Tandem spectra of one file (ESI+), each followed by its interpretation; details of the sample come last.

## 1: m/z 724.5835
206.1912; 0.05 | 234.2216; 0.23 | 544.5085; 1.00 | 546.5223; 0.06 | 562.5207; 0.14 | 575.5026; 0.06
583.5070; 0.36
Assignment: Candidate ion formulas, none certain: C41H78N3O7+ (score 0.09, explains 91%). Retention time: 6.4 min.

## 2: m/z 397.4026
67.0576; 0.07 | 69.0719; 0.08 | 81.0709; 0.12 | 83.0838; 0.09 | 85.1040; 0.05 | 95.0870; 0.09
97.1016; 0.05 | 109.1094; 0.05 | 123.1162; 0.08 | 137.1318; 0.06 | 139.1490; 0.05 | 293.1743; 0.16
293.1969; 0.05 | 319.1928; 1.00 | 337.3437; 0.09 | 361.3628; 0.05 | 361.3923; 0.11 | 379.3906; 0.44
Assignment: Mass differences fit H2O to 379.3906. Small ions: 137.1318 C10H17+, 123.1162 C9H15+. Retention time: 5.9 min.

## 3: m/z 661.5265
208.2054; 0.12 = C14H26N+ | 336.3260; 0.09 = C22H42NO+ | 502.4973; 0.39 = C34H64NO+ (C2H10NO5P lost) | 520.5078; 1.00 = C34H66NO2+ (C2H8NO4P lost) | 600.4753; 0.08 = C34H67NO5P+ (C2H7NO lost) | 643.5174; 0.22 = C36H72N2O5P+ (H2O lost)
661.5272; 0.32 = C36H74N2O6P+ precursor
Assignment: Tentatively the lipid PE-Cer 34:1;O2 (C36H73N2O6P, [M+H]+). Estimated probability 0.56. Retention time: 6.1 min.

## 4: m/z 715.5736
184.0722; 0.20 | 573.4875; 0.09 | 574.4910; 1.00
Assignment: Tentative composition C40H80N2O6P+. Retention time: 6.2 min.

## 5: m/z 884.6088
184.0720; 0.27 | 262.0514; 1.00 = C7H13NNaO8+ | 481.3745; 0.10 = C25H53O8+ | 577.5157; 0.18 | 756.5413; 0.26 | 756.5573; 0.12
757.5756; 0.31 = C41H82NaO10+ (C5H5NO3 lost) | 782.5859; 0.09 | 783.5355; 0.20 | 783.5790; 0.95 = C41H83O13+ (C5H4NNa lost) | 784.5544; 0.20 | 784.5795; 0.14
784.5988; 0.10 | 802.5542; 0.06 | 806.5678; 0.53 | 824.5155; 0.31 | 824.5444; 0.13 = C43H79NNaO12+ (C3H8O lost) | 826.6075; 0.13 = C46H84NO11+ (H3NaO2 lost)
831.6519; 0.10 | 831.6802; 0.21 | 866.5685; 0.10 | 867.5971; 0.30
Assignment: Tentatively the lipid Hex2Cer 34:1;O2 (C46H87NO13, [M+Na]+). This ion alone may not settle the call. Estimated probability 0.60. Retention time: 6.1 min.

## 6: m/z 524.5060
194.1886; 0.16 | 208.2051; 0.34 = C14H26N+ | 226.2147; 0.05 | 488.4805; 0.11 = C33H62NO+ (2 H2O lost) | 506.4913; 1.00 = C33H64NO2+ (H2O lost) | 524.5024; 0.26 = C33H66NO3+ precursor
Assignment: Tentative composition C33H66NO3+. Estimated probability 0.76. Retention time: 6.7 min.

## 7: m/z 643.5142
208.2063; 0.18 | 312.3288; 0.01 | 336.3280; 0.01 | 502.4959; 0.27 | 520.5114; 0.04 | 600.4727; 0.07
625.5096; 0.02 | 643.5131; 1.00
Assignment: Mass differences fit C2H8NO4P to 502.4959. Candidate ion formulas, none certain: C36H72N2O5P+ (score 0.11, explains 84%). Retention time: 6.1 min.

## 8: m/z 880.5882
577.5178; 0.55 = C37H69O4+ | 796.5462; 0.12 = C44H79NO9P+ (CH8O4 lost) | 844.5790; 0.05 | 862.5817; 0.12 = C45H85NO12P+ (H2O lost) | 880.5912; 1.00 = C45H87NO13P+ precursor
Assignment: Tentatively CCCCCCCCC=CCCCCCCCC(=O)OC(COC(=O)CCCCCCCCCCCCCCC)COP(=O)(O)OCCNCC1(O)OCC(O)C(O)C1O or a related isomer (C45H86NO13P, [M+H]+). Likely class: Glycerophospholipids. Estimated probability 0.51. Retention time: 6.4 min.
Ranked candidates for C45H86NO13P [M+H]+: 0.41 CCCCCCCCC=CCCCCCCCC(=O)OC(COC(=O)CCCCCCCCCCCCCCC)COP(=O)(O)OCCNCC1(O)OCC(O)C(O)C1O; 0.59 other

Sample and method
Organism or sample type: Aedes albopictus
This injection: method: QTOF positive mode; time: 11 days post-oviposition; material: eggs; treatment: short day photoperiod (8h light:16h dark), diapause
Study: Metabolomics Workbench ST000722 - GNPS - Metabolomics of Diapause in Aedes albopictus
Tags: Metabolomics Workbench, ST000722, MS analysis
